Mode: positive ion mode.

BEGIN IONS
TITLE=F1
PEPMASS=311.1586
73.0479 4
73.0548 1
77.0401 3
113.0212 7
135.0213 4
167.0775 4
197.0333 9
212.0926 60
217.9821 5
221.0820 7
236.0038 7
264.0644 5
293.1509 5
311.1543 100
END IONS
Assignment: Ranked ion formulas (unconfirmed): C15H23N2O5+ 0.54. The first would be C15H22N2O5 as [M+H]+. Assuming C15H23N2O5+: fragment formulas: 293.1509 C15H21N2O4+, 221.0820 C12H13O4+, 212.0926 C10H14NO4+. Elutes at 519 s.

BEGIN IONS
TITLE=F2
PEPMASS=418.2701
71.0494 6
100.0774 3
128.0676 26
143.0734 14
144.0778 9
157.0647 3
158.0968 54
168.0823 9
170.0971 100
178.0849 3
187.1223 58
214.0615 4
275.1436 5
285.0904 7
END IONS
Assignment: Fragments with one fitting formula: 170.0971 C12H12N+, 158.0968 C11H12N+. Elutes at 519 s.

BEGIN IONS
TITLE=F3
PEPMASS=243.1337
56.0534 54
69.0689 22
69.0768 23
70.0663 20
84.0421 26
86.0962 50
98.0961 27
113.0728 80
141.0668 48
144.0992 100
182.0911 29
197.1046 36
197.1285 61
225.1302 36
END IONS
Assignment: Ion formula probably C11H19N2O4+. This scan alone may not settle the call. Elutes at 520 s.

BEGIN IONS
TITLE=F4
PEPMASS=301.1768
55.0579 10
56.0533 7
70.0675 52
84.0461 8
84.0815 58 C5H10N+
130.0855 82 C6H12NO2+
142.0393 13
144.1020 100 C7H14NO2+
158.0811 5 C7H12NO3+
167.0662 8 C4H11N2O5+
195.0908 5
255.0947 5
272.0983 5
301.1736 18 C14H25N2O5+ precursor
END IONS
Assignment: C14H25N2O5+; most likely C14H24N2O5 as [M+H]+. No structure assigned. Likely class: Carboxylic acids and derivatives. (p = 0.87). Elutes at 520 s.

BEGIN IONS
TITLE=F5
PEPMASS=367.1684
128.0578 13
143.0756 12
144.0797 100
155.0747 16
156.0758 19
157.0867 16 C8H13O3+
167.0691 13
168.0814 24 C12H10N+
170.0967 67 C12H12N+
182.1000 14 C10H16NS+
199.1233 44 C13H15N2+
204.0790 11 C12H12O3+•
206.0974 27 C15H12N+
218.0975 14 C16H12N+
END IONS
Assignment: Ion formula probably C18H27N2O4S+. (p = 0.59). Elutes at 520 s.

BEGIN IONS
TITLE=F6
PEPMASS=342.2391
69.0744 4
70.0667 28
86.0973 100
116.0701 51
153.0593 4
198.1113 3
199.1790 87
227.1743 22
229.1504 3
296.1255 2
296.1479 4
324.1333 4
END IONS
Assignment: Fragments with one fitting formula: 116.0701 C5H10NO2+, 86.0973 C5H12N+. Elutes at 521 s.

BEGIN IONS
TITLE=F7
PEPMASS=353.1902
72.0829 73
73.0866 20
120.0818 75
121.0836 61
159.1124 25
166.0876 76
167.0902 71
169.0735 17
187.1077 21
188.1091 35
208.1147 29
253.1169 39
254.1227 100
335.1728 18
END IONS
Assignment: Composition C17H26N3O5+; not identified further. What was isolated is the M+1 isotope of that ion. Elutes at 521 s.

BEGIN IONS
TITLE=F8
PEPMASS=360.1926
70.0672 90
72.0833 2
86.0970 2
103.0552 3
116.0704 17 C5H10NO2+
120.0815 37 C8H10N+
148.0757 3
158.0970 3
213.1209 10
213.1339 4
217.1342 100 C13H17N2O+
245.1295 32 C14H17N2O2+
263.1400 19 C14H19N2O3+ (loss of C5H7NO)
360.1900 16 C19H26N3O4+ precursor
END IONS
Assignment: [M+H]+ of C19H25N3O4; probably Phe-Pro-Pro, NC(Cc1ccccc1)C(=O)N1CCCC1C(=O)N1CCCC1C(=O)O or a near isomer. Likely class: Polypeptides. (p = 0.73). Elutes at 522 s.
Candidates for C19H25N3O4 [M+H]+, with the chance of each: Phe-Pro-Pro, NC(Cc1ccccc1)C(=O)N1CCCC1C(=O)N1CCCC1C(=O)O 0.73 | other 0.27

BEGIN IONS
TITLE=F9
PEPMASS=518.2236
70.0677 13
84.0447 4 C4H6NO+
129.0598 5
136.0806 5
182.0781 16 C4H12N3O5+
212.0945 6 C11H10N5+
253.0275 3
261.1183 14 C9H17N4O5+
279.1341 100 C14H19N2O4+
292.1250 7 C9H18N5O6+
482.2135 4
500.1786 4
501.1717 3
518.2266 11 C24H32N5O8+ precursor
END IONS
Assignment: C24H32N5O8+; most likely C24H31N5O8 as [M+H]+. No structure assigned. (p = 0.87). Elutes at 522 s.
Candidates for C24H31N5O8 [M+H]+, with the chance of each: NC(=O)CCC(NC(=O)C1CCC(=O)N1)C(=O)N1CCCC1C(=O)NC(Cc1ccc(O)cc1)C(=O)O (in silico) 0.17 | other 0.83

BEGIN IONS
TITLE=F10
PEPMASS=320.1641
56.0521 80
61.0107 33 C2H5S+
86.0983 57
104.0556 100
116.0675 47
120.0821 77 C8H10N+
132.1022 45 C6H14NO2+
143.1195 48 C7H15N2O+
144.0491 44 C6H10NOS+
161.0717 25 C9H9N2O+
177.1012 28
189.0684 51 C7H13N2O2S+
189.1297 34
320.1665 66 C13H26N3O4S+ precursor
END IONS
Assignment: C13H26N3O4S+; most likely C13H25N3O4S as [M+H]+. No structure assigned. Likely class: Carboxylic acids and derivatives. (p = 0.95). Elutes at 524 s.

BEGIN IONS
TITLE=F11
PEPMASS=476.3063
55.0572 9
57.0376 7
73.0666 36
75.0453 8 C3H7O2+
131.0702 8 C6H11O3+
147.1008 100 C7H15O3+
149.0820 7 C6H13O4+
166.0956 4
203.1281 21 C10H19O4+
221.1484 3
295.1694 11
367.2315 22 C17H35O8+
379.2173 10
459.2779 37
END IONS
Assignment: Ion formula probably C20H46NO11+. This ion alone may not settle the call. (p = 0.75). Elutes at 524 s.

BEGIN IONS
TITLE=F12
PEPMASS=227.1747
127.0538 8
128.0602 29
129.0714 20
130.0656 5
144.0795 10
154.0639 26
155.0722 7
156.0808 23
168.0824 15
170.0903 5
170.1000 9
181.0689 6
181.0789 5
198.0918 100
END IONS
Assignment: Ion formula probably C12H23N2O2+. The call may need more than this one scan. Much of the strong signal is not assigned to this ion. Elutes at 525 s.

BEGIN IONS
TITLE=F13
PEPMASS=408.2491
69.0717 8
70.0674 3
86.0978 100
136.0772 7 C8H10NO+
165.0546 6 C9H9O3+
182.0817 7 C9H12NO3+
199.1803 88 C11H23N2O+
227.1754 34 C12H23N2O2+
295.1642 16 C15H23N2O4+
END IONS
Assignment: Composition C21H34N3O5+; not identified further. Likely class: Polypeptides. (p = 1.00). Elutes at 525 s.

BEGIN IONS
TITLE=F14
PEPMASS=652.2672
234.0841 1
262.0838 3
266.1064 2 C5H17N5NaO6+
280.0942 1
381.1550 6
409.1390 1
427.1473 1
427.1716 3
524.2084 13
590.2469 1
607.2480 15 C28H36N6NaO8+ (loss of CH3NO)
635.2347 4
635.2620 2
652.2668 100 C29H39N7NaO9+ precursor
END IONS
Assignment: [M+Na]+ of C29H39N7O9; a weak lead is NC(=O)CCC(NC(=O)C1CCCN1C(=O)C(Cc1ccccc1)NC(=O)C(CCC(N)=O)NC(=O)C1CCC(=O)N1)C(=O)O or something close to it. Likely class: Polypeptides. This ion alone may not settle the call. (p = 0.66). Elutes at 525 s.

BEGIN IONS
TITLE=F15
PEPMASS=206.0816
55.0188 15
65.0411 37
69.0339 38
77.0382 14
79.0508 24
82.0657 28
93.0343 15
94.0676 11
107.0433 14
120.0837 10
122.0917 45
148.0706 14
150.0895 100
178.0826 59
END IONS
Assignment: Ion formula probably C11H12NO3+. This scan alone may not settle the call. Much of the strong signal is not assigned to this ion. Elutes at 526 s.

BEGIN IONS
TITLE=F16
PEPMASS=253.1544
55.0579 6
56.0525 4
69.0735 2
70.0680 21
71.0769 6
83.0512 4
93.0714 4
95.0728 3
108.0835 8
110.0966 14 C7H12N+
128.1079 100 C7H14NO+
152.1076 2
225.1618 5 C12H21N2O2+ (loss of CO)
253.1569 19 C13H21N2O3+ precursor
END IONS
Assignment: C13H21N2O3+; most likely C13H20N2O3 as [M+H]+. No structure assigned. Likely class: Carboxylic acids and derivatives. (p = 0.85). Elutes at 526 s.

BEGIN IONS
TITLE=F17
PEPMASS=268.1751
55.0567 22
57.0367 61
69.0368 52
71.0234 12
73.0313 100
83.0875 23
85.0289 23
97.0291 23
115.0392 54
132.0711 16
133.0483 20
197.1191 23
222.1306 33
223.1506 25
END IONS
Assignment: C11H26NO6+; most likely C11H22O6 as [M+NH4]+. No structure assigned. Much of the strong signal is not assigned to this ion. Elutes at 526 s.

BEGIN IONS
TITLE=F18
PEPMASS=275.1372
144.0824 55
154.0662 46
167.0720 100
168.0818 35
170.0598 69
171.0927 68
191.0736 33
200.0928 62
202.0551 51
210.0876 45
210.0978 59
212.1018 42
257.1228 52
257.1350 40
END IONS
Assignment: No annotation. Elutes at 526 s.

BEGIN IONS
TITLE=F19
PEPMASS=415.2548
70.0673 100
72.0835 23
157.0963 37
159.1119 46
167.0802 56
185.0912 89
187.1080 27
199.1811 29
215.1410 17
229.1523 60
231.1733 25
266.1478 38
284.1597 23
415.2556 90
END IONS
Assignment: Composition C19H35N4O6+; not identified further. This scan alone may not settle the call. Elutes at 526 s.

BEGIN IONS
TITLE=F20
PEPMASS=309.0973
69.0366 4
71.0123 4
89.0393 16 C7H5+
117.0318 30
131.0625 4
134.0381 5
145.0279 68 C9H5O2+
149.0595 12 C9H9O2+
176.0810 3
177.0553 100 C10H9O3+
179.0324 3
189.0496 3
221.0740 3
309.1013 4 C15H17O7+ precursor
END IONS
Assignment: C15H17O7+; most likely C15H16O7 as [M+H]+. No structure assigned. Likely class: Cinnamic acids and derivatives. (p = 0.86). Elutes at 528 s.

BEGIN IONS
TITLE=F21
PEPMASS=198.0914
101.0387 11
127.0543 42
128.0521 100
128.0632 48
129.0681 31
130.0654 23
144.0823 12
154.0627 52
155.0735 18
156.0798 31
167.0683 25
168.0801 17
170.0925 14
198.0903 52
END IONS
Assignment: C13H12NO+; most likely C13H11NO as [M+H]+. No structure assigned. Elutes at 529 s.

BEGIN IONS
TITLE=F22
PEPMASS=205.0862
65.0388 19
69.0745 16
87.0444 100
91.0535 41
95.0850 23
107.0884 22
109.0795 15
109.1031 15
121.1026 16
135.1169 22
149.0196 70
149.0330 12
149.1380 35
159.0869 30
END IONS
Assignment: Ion formula probably C12H13O3+. Much of the strong signal is not assigned to this ion. Elutes at 529 s.

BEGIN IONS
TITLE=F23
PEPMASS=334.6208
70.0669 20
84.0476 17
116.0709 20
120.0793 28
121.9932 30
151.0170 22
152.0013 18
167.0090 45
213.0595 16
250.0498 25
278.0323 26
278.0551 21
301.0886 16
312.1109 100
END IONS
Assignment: Fragments with one fitting formula: 116.0709 C5H10NO2+. Elutes at 530 s.

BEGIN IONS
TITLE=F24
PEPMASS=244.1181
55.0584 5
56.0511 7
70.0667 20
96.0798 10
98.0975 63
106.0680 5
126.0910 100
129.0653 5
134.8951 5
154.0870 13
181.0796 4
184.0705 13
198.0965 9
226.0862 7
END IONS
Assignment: Ranked ion formulas (unconfirmed): C11H18NO5+ 0.37. Fragments with one fitting formula: 98.0975 C6H12N+. Elutes at 530 s.

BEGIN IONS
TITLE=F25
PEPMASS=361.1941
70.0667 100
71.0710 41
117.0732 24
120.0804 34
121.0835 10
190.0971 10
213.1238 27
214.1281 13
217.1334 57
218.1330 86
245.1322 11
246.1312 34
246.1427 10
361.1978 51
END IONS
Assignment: Ion formula probably C19H26N3O4+. What was isolated is the M+1 isotope of that ion. Elutes at 532 s.

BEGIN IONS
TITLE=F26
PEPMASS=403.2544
69.0739 10
74.0625 9
86.0974 100 C5H12N+
110.0745 12
142.1236 34 C8H16NO+
152.1042 12 C4H14N3O3+
187.1431 93
188.1115 10
189.1237 63 C8H17N2O3+
197.1295 44 C10H17N2O2+
211.1482 10 C16H19+
215.1371 41
244.0971 24
310.2177 11
END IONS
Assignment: Ion formula probably C18H35N4O6+. This ion alone may not settle the call. (p = 0.81). Elutes at 532 s.

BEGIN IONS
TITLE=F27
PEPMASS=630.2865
70.0672 7
120.0806 6 C8H10N+
129.0658 3
130.0506 6 C5H8NO3+
147.0766 15 C5H11N2O3+
226.1168 5
227.1004 7
240.0962 7
244.1297 100
359.1705 3
372.1877 6 C15H26N5O6+
387.1711 7 C24H23N2O3+
391.1982 19
630.2872 35 C29H40N7O9+ precursor
END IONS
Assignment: [M+H]+ of C29H39N7O9; probably NC(=O)CCC(NC(=O)C1CCCN1C(=O)C(Cc1ccccc1)NC(=O)C(CCC(N)=O)NC(=O)C1CCC(=O)N1)C(=O)O or a near isomer. Likely class: Polypeptides. (p = 0.72). Elutes at 532 s.
Candidates for C29H39N7O9 [M+H]+, with the chance of each: NC(=O)CCC(NC(=O)C1CCCN1C(=O)C(Cc1ccccc1)NC(=O)C(CCC(N)=O)NC(=O)C1CCC(=O)N1)C(=O)O 0.72 | other 0.28

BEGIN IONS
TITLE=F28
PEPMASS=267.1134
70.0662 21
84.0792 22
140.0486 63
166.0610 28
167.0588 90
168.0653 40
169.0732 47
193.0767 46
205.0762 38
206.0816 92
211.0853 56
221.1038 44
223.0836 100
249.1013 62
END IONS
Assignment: Fragments with one fitting formula: 70.0662 C4H8N+. Elutes at 533 s.

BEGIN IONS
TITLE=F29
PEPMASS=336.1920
55.0600 12
71.9534 5
72.0829 100
84.9593 16
103.0531 7
120.0813 85 C8H10N+
143.1184 55 C7H15N2O+
166.0873 90 C9H12NO2+
171.1117 29
237.1236 43 C12H17N2O3+ (loss of C5H9NO)
249.0889 29 C12H13N2O4+ (loss of C5H13N)
267.0992 8
295.0933 32
295.1086 11
END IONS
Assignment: C17H26N3O4+; most likely C17H25N3O4 as [M+H]+. No structure assigned. This scan alone may not settle the call. (p = 0.90). Elutes at 533 s.
Candidates for C17H25N3O4 [M+H]+, with the chance of each: Val-Ala-Phe, CC(NC(=O)C(N)C(C)C)C(=O)NC(Cc1ccccc1)C(=O)O 0.33 | Ala-Val-Phe, CC(N)C(=O)NC(C(=O)NC(Cc1ccccc1)C(=O)O)C(C)C 0.12 | Gly-Leu-Phe, CC(C)CC(NC(=O)CN)C(=O)NC(Cc1ccccc1)C(=O)O 0.03 | other 0.52

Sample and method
Source given for the study: vinegar
Instrument: Agilent 5977B,  TripleTOF5600
Material: commercial vinegar
Title: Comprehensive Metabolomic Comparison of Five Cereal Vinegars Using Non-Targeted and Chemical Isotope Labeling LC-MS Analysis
